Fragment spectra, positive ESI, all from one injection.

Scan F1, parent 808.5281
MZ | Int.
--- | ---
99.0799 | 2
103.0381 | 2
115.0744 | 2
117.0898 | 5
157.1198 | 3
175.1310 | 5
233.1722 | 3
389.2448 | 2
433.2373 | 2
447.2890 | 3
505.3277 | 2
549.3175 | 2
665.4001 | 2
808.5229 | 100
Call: Small ions: 103.0381 C4H7O3+. Observed at 8.9 min.

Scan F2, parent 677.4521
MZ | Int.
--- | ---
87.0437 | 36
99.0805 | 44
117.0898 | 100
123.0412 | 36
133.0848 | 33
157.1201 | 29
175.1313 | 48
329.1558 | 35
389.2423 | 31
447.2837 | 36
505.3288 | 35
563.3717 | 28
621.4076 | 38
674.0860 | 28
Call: Small ions: 87.0437 C4H7O2+. Observed at 9.0 min.

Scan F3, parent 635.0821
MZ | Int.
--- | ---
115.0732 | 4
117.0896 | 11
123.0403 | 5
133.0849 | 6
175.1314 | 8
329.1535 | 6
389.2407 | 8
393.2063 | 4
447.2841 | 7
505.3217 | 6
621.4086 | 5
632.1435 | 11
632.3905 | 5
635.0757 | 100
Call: No annotation. Observed at 9.1 min.

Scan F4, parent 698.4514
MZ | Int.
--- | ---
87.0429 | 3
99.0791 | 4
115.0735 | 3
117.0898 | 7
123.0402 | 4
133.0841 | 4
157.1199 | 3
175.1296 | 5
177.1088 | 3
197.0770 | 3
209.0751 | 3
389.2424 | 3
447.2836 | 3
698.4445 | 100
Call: Small ions: 87.0429 C4H7O2+. Observed at 9.2 min.

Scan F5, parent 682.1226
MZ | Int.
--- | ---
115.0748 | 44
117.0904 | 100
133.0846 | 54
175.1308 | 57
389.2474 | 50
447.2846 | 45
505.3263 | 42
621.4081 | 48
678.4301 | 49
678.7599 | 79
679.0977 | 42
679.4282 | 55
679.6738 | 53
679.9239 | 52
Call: Unknown. Observed at 9.2 min.

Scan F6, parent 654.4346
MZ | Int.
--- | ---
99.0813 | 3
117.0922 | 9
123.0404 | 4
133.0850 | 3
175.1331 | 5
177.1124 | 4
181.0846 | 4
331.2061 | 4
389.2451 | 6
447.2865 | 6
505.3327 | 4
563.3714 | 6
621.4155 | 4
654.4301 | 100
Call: Losses from the precursor: C3H9NO2 to 563.3714. Observed at 9.2 min.

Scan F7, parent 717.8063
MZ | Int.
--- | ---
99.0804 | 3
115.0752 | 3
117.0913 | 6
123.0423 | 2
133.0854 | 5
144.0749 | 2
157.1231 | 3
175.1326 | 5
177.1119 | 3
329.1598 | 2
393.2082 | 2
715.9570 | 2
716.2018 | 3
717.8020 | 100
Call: Unknown. Observed at 9.3 min.

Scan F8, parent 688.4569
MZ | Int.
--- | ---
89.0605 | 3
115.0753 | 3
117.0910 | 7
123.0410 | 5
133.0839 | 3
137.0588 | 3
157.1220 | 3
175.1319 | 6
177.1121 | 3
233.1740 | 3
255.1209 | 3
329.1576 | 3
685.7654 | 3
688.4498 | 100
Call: Small ions: 89.0605 C4H9O2+. Commonly read as 89.0605 (polyethylene glycol unit), though other structures fit. Observed at 9.3 min.

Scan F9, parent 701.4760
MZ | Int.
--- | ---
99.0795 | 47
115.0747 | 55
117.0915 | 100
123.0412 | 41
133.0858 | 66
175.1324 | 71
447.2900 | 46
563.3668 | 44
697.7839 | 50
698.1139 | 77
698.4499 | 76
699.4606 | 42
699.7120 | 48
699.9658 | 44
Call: No confident match or formula. Observed at 9.3 min.

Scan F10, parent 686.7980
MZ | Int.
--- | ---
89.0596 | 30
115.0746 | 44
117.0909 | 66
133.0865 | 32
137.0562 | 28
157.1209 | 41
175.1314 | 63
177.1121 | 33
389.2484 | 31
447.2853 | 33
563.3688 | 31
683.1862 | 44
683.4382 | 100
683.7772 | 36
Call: Small ions: 89.0596 C4H9O2+. Commonly read as 89.0596 (polyethylene glycol unit), though other structures fit. Observed at 9.4 min.

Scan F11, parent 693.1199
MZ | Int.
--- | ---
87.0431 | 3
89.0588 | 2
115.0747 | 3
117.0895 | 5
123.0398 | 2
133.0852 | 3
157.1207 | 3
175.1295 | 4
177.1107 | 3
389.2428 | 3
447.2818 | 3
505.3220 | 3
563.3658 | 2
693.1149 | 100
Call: Small ions: 89.0588 C4H9O2+, 87.0431 C4H7O2+. Commonly read as 89.0588 (polyethylene glycol unit), though other structures fit. Observed at 9.5 min.

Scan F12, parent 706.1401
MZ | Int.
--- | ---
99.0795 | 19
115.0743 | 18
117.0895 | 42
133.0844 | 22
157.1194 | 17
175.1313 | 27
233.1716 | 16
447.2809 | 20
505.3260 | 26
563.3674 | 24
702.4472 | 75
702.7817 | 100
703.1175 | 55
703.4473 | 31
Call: Unassigned. Observed at 9.5 min.

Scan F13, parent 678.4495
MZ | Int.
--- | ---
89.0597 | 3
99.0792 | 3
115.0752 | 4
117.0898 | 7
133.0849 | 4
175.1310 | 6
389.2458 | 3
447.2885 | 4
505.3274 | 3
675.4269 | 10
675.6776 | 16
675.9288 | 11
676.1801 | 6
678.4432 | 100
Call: Small ions: 89.0597 C4H9O2+. Commonly read as 89.0597 (polyethylene glycol unit), though other structures fit. Observed at 9.6 min.

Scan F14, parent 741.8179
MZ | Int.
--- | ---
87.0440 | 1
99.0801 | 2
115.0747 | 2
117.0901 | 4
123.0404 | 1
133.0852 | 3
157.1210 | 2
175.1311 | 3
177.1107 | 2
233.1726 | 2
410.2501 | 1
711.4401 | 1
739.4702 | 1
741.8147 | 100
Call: Small ions: 87.0440 C4H7O2+. Observed at 9.6 min.

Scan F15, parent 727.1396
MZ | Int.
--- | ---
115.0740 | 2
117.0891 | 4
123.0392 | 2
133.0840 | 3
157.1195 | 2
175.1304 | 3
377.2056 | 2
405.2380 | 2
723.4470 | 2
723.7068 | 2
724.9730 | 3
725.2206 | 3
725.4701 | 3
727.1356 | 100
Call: Unknown. Observed at 9.7 min.

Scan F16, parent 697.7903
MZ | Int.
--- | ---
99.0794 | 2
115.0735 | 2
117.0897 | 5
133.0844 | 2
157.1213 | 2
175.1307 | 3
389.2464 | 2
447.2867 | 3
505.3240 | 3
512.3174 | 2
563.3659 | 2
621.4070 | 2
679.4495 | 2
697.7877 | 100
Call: Not annotated. Observed at 9.8 min.

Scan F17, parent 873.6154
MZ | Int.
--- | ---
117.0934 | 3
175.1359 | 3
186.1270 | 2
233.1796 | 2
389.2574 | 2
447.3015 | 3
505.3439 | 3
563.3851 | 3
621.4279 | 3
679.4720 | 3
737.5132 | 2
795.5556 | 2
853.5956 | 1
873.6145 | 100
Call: Small ions: 117.0934 C6H13O2+. Observed at 9.8 min.

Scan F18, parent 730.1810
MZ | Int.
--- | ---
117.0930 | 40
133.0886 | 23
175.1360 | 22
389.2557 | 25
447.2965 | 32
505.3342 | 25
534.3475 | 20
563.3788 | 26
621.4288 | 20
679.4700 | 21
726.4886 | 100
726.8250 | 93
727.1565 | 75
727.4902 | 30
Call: Unassigned. Observed at 9.9 min.

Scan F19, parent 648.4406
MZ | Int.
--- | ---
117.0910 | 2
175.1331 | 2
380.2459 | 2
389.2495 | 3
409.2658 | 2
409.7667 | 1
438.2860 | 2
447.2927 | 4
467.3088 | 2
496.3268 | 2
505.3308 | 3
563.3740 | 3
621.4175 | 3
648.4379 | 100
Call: Tentative formulas, best first: C37H63NO6P+ 0.08. Observed at 10.4 min.

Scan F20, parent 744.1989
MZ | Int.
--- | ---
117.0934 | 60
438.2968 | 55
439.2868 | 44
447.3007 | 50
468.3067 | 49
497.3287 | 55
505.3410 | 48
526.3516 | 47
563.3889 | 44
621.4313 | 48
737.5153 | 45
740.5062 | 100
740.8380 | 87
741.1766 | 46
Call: Small ions: 117.0934 C6H13O2+. Observed at 10.6 min.

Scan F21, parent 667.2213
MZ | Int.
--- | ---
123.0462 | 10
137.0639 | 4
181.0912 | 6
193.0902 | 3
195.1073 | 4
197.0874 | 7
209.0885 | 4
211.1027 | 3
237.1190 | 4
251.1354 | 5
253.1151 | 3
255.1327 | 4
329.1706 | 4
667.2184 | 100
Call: Tentative formulas, best first: C35H41O9P2+ 0.11. Observed at 11.4 min.

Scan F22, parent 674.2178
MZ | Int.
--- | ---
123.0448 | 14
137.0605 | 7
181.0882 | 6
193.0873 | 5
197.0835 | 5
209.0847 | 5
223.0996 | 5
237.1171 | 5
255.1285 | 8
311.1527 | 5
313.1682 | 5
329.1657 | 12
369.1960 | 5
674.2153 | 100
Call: Tentative formulas, best first: C25H40NO20+ 0.30. Observed at 12.0 min.

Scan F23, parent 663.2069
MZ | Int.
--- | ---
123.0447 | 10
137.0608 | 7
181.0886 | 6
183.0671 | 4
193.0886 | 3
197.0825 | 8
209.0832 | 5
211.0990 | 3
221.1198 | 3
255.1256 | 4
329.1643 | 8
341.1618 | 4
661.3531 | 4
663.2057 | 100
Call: Tentative formulas, best first: C42H31O8+ 0.14. Observed at 12.1 min.

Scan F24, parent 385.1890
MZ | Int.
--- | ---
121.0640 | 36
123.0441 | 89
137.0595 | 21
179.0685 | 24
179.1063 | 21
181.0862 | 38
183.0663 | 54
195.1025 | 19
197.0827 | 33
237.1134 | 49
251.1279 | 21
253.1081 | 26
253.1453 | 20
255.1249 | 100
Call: Ion formula probably C17H30NaO8+. Observed at 12.1 min.
Annotated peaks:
253.1081 = C11H18NaO5+
237.1134 = C11H18NaO4+
197.0827 = C10H13O4+
183.0663 = C9H11O4+
179.0685 = C8H12NaO3+

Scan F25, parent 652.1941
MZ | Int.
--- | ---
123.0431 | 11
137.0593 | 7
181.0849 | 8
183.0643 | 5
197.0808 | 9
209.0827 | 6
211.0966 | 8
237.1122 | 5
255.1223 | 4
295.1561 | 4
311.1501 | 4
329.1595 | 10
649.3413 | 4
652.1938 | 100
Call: Tentative formulas, best first: C29H34NO16+ 0.20. Observed at 12.1 min.

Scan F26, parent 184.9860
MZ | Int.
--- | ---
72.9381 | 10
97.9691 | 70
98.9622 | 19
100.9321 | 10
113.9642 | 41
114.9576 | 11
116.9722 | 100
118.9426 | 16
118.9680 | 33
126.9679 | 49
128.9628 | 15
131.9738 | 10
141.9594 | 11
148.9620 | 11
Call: Reads as inorganic or metal-containing ion. Observed at 12.3 min.

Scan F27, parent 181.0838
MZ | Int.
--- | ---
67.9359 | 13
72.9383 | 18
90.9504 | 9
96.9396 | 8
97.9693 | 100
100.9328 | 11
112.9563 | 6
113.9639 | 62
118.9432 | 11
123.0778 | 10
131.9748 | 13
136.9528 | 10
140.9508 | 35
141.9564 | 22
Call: Reads as inorganic or metal-containing ion. Observed at 12.4 min.

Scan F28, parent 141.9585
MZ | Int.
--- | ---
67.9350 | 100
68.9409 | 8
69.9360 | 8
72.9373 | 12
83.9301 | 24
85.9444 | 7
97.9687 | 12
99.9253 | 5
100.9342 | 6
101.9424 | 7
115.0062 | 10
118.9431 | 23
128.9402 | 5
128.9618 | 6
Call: Reads as inorganic or metal-containing ion. Observed at 12.5 min.

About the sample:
Organism: Mus musculus
Acquired on: maXis
Preparation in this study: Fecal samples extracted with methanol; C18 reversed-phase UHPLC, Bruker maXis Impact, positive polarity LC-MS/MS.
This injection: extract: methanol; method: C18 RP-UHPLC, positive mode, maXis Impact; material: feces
Study: SEED Mouse Fecal
